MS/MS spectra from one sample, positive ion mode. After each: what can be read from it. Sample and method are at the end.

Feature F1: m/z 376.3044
{"ions": [[226.2152, 100, "C14H28NO+"], [357.2759, 28], [376.3074, 21, "C20H42NO5+ precursor"], [227.2195, 10], [358.2826, 8], [356.2589, 7], [339.2655, 7], [194.1352, 5], [119.0836, 5], [215.1774, 4]]}
Annotation: Ion C20H42NO5+, likely [M+H]+ of C20H41NO5; structure open. Class: Carboxylic acids and derivatives. Estimated probability 0.75. RT 5.4 min.
Possible structures for C20H41NO5 [M+H]+ (probability): CCCCCCCCCCCC(=O)NCCOCCOCCOCCO 38%; none of these 62%

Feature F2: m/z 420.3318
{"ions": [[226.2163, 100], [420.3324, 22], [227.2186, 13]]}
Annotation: Formula candidates: C22H46NO6+ (44% of fragment height). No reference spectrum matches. RT 5.4 min.

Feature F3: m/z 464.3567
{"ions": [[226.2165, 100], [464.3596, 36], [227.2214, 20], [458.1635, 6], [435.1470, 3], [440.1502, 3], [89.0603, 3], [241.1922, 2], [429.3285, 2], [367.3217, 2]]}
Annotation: Formula candidates: C24H50NO7+ (41% of fragment height). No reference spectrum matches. RT 5.4 min.

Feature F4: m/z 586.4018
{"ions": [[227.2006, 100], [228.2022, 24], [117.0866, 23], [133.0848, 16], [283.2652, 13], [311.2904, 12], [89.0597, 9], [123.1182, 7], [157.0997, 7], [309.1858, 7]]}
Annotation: Small ions: 157.0997 C12H13+, 89.0597 C4H9O2+. No confident formula. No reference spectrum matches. RT 8.5 min.

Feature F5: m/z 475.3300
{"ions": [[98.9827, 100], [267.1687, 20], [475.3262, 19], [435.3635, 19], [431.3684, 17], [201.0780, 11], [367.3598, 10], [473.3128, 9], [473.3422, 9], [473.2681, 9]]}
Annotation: No confident formula. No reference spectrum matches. RT 9.2 min.

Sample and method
Organism or sample type: Homo sapiens
MS platform: maXis impact HD
Extract: 90% ethanol-water
Material: stool (fecal swab)
Method: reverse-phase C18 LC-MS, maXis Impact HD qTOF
Dataset: American Gut Phase 1 - Metabolomics
